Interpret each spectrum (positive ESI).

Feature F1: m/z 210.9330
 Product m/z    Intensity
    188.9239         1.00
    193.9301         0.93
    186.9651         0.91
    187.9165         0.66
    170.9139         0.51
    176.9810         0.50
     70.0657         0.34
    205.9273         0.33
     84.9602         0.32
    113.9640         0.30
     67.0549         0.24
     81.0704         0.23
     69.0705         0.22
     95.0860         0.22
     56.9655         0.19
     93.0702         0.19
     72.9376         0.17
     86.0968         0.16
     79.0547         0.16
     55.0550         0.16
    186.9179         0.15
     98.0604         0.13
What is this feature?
Unknown. Eluted at 7.0 min.

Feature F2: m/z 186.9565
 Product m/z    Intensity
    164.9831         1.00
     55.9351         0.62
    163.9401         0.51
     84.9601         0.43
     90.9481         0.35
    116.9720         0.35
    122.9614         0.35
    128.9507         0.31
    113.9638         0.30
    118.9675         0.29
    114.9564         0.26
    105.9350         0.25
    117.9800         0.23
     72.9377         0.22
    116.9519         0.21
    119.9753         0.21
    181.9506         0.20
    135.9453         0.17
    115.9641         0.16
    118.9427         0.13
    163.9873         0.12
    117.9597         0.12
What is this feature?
Likely inorganic or metal-containing ion. Eluted at 7.5 min.

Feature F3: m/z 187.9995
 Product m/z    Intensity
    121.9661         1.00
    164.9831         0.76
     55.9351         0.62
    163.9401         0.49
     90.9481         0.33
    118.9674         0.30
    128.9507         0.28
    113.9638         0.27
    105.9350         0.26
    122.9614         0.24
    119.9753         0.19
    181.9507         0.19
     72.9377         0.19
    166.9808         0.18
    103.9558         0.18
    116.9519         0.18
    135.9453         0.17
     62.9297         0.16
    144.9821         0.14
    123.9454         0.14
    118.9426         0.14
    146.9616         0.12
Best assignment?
Likely inorganic or metal-containing ion. Eluted at 7.1 min.

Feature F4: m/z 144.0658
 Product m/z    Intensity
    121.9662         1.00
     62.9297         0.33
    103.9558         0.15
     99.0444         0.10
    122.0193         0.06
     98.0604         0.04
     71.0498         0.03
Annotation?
Ion formula C6H10NO3+; adduct and structure open. This scan alone may not settle the call. Some main peaks are unassigned, so the spectrum may be mixed. Eluted at 7.5 min.

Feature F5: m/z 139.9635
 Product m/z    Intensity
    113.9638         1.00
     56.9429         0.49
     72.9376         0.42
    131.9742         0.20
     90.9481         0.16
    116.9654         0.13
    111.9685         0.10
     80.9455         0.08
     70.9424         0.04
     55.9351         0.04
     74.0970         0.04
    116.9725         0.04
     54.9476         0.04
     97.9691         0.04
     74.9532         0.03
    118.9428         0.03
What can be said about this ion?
Likely inorganic or metal-containing ion. Eluted at 7.1 min.

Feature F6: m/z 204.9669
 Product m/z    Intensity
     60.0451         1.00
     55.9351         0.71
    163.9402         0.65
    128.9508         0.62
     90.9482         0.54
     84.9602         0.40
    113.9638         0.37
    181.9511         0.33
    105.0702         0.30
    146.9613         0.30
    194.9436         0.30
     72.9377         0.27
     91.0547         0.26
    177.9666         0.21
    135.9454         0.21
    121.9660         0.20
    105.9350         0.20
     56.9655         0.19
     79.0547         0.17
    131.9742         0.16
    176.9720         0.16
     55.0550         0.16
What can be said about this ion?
Likely iron adduct ion: FeC4H7NO5+. Eluted at 7.3 min.

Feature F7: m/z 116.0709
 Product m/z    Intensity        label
     72.0813         1.00 C4H10N+ (CO2 lost)
     70.0657         0.94 C4H8N+ (CH2O2 lost)
    114.0915         0.25
    116.0707         0.24  precursor
     55.0550         0.12 C4H7+ (CH3NO2 lost)
     72.9377         0.12
     74.0242         0.10 C2H4NO2+ (C3H6 lost)
     74.9382         0.10
    114.0551         0.08
     87.0445         0.07 C4H7O2+ (CH3N lost)
     69.0705         0.06
     73.9381         0.05
    113.9639         0.05
     59.0498         0.05 C3H7O+ (C2H3NO lost)
     58.0658         0.05 C3H8N+ (C2H2O2 lost)
    114.0664         0.05
     71.0691         0.04
     59.0736         0.04
     68.0500         0.04
     86.0603         0.03
     98.0604         0.03
     90.9480         0.03
Identity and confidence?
Tentatively Proline, O=C(O)C1CCCN1 (C5H9NO2, [M+H]+). Class: Carboxylic acids and derivatives. Eluted at 7.5 min.
Possible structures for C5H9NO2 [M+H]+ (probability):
  Proline, O=C(O)C1CCCN1, p=0.67
  2-imino-3-methylbutanoic acid, CC(C)C(=N)C(=O)O, p=0.04
  2-(prop-1-enylamino)acetic acid, CC=CNCC(=O)O, p=0.03
  not listed, p=0.26

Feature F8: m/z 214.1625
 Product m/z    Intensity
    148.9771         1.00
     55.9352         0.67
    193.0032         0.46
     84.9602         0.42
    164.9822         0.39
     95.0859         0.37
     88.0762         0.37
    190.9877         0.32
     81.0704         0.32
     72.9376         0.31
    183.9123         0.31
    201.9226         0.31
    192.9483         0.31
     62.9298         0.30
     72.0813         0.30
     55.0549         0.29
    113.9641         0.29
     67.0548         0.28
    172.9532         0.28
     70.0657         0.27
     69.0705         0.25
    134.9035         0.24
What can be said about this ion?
Ion formula probably C12H24NS+. The call may need more than this one scan. Some main peaks are unassigned, so the spectrum may be mixed. Eluted at 7.2 min.

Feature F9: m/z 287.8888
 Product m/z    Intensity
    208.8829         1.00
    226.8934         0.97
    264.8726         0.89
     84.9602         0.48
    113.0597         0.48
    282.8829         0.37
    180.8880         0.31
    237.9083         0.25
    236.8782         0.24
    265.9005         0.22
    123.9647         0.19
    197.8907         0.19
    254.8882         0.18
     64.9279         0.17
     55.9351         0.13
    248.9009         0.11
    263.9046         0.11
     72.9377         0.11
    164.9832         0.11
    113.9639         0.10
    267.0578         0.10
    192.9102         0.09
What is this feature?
Likely inorganic or metal-containing ion. Eluted at 7.4 min.

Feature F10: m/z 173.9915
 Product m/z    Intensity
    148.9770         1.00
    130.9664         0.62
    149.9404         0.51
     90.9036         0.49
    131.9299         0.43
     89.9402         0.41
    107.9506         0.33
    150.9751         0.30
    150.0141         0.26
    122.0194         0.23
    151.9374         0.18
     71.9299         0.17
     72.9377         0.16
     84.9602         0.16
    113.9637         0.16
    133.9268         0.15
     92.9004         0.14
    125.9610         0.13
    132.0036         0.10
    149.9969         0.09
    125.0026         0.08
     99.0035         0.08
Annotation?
Likely inorganic or metal-containing ion. Eluted at 7.3 min.

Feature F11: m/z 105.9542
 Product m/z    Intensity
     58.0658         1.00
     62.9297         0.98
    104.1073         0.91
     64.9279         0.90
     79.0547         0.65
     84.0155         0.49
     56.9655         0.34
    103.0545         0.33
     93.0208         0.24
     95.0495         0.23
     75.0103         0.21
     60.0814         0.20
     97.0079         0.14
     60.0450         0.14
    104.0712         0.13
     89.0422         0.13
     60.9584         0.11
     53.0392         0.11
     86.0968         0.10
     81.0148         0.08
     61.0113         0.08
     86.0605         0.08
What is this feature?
No annotation. Eluted at 7.4 min.

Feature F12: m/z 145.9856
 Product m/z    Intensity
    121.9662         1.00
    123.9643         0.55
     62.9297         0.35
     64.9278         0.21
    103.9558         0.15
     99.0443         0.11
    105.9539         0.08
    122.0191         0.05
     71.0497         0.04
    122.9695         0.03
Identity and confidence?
Likely inorganic or metal-containing ion. Eluted at 7.4 min.

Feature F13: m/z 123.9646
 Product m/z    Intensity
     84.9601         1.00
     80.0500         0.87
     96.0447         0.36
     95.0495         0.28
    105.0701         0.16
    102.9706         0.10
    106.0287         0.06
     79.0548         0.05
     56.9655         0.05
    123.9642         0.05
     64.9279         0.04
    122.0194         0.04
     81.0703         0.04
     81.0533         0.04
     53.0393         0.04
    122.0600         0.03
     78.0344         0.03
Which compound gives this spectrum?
Unassigned. Eluted at 7.3 min.

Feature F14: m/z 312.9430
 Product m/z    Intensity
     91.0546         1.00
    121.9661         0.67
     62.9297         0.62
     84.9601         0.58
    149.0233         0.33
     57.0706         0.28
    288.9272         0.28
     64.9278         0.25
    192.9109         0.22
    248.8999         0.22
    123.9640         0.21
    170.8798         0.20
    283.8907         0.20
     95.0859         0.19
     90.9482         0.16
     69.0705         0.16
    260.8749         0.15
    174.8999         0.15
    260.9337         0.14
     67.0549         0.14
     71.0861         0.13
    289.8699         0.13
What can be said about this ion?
Fragments with one fitting formula: 95.0859 C7H11+, 91.0546 C7H7+, 71.0861 C5H11+, 69.0705 C5H9+, 67.0549 C5H7+, 57.0706 C4H9+. Eluted at 7.4 min.

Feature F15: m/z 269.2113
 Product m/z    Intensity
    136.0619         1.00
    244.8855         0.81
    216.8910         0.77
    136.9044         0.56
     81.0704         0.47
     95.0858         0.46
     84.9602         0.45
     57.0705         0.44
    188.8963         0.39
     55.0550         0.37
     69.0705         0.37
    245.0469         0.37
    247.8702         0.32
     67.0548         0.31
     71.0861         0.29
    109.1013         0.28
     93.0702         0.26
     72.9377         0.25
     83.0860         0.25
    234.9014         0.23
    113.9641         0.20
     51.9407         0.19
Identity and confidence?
Ion formula C16H29O3+; adduct and structure open. Another ion of the same compound would help confirm this. Some main peaks are unassigned, so the spectrum may be mixed. Eluted at 7.1 min.

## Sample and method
Acquired on: Q Exactive Plus
Run type: pooled QC
Method: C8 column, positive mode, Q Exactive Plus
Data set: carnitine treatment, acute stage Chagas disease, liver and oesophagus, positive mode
Tags: Chagas disease, treatment, carnitine, benznidazole, liver, oesophagus
MassIVE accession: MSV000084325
